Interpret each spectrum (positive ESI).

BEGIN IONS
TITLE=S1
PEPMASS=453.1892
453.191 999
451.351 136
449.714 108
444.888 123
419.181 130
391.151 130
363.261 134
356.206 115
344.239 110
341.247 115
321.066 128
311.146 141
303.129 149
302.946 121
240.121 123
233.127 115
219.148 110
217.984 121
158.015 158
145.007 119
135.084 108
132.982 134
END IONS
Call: Ion formula probably C24H30NaO7+. Another ion of the same compound would help confirm this. Eluted at 6.1 min.

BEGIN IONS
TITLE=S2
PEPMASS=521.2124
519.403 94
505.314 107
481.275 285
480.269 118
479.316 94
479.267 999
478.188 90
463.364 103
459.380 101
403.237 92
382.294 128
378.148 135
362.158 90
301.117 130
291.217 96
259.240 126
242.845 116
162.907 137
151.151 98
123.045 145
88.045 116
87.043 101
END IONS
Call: Small ions: 123.045 C7H7O2+, 87.043 C4H7O2+. No formula scored well. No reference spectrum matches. Eluted at 9.3 min.

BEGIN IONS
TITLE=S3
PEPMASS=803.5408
801.495 91
604.389 89
495.283 97
470.818 119
457.295 105
453.417 109
415.272 105
414.271 322
413.334 115 C26H46NaO2+
413.264 999
389.292 101
382.758 97
344.787 87
328.189 117
306.818 99
304.143 125
273.084 109
217.027 125
215.163 99 C12H23O3+
189.123 89 C11H18NaO+
189.082 117
143.120 107
END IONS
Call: Ion formula probably C48H76NaO8+. Eluted at 9.9 min.

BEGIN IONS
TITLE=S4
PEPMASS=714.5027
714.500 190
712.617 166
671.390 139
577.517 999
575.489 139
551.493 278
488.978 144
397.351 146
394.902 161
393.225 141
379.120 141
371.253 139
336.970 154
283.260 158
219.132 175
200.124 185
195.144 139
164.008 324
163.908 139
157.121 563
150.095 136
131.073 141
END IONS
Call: A weak lead: PE 32:0, C37H74NO8P, [M+Na]+. Eluted at 10.5 min.

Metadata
Source given for the study: Homo sapiens
MS platform: maXis
Preparation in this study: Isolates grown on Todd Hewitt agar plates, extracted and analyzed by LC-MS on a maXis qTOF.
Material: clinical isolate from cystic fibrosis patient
Medium: Todd Hewitt agar
Project: CF Strains Todd Hewitt Agar
Keywords: Cystic fibrosis, bacterial isolates
